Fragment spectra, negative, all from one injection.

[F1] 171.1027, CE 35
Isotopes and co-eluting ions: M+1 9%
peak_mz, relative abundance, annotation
89.0240, 999, C3H5O3- (loss of C6H10)
171.1021, 452, precursor
59.0134, 300, C2H3O2- acetate or sugar cross-ring ion
43.0185, 225, C2H3O- (loss of C7H12O2)
41.9981, 127, 
127.0758, 101, C7H11O2- (loss of C2H4O)
127.1123, 99, C8H15O- (loss of CO2)
99.0811, 98, C6H11O- from *OCCC=CCC
75.0084, 85, C2H3O3- (loss of C7H12)
41.0029, 84, C2HO- (loss of C7H14O2)
57.0343, 71, C3H5O- (loss of C6H10O2)
83.0497, 64, C5H7O- (loss of C4H8O2)
68.9954, 63, 
71.0498, 62, C4H7O- (loss of C5H8O2)
56.9726, 45, 
50.0252, 40, 
50.0545, 35, 
Interpretation: [M-H]- of C9H16O3, probably 3-Hexenyl lactate, CCC=CCCOC(=O)C(C)O. It comes off at 717 s.
Chance of each structure for C9H16O3 [M-H]-: 3-Hexenyl lactate, CCC=CCCOC(=O)C(C)O (71%); something else (29%)

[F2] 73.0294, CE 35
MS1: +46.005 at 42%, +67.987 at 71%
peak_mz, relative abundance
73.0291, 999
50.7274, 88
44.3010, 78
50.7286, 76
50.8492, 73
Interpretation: Ion formula probably C3H5O2-. May be an in-source fragment. It comes off at 900 s.

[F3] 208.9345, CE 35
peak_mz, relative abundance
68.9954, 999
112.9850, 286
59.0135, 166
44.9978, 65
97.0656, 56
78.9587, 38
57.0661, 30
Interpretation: Not annotated. It comes off at 745 s.

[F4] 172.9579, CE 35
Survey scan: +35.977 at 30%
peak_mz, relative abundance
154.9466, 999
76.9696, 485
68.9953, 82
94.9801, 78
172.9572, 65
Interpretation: Likely inorganic or metal-containing ion. It comes off at 873 s.

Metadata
Organism or sample type: Homo sapiens
Mass spectrometer: Thermo Orbitrap Fusion Lumos Tribrid
Preparation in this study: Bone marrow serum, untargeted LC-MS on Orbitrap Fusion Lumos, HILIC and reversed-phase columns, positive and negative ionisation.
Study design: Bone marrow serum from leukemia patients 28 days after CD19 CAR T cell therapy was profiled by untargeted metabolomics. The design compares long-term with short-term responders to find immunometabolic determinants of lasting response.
Material: bone marrow serum
Time: day 28 after CAR T infusion
Clinical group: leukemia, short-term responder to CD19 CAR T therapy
Method: HILIC negative
Treatment: CD19 CAR T cell therapy
Study: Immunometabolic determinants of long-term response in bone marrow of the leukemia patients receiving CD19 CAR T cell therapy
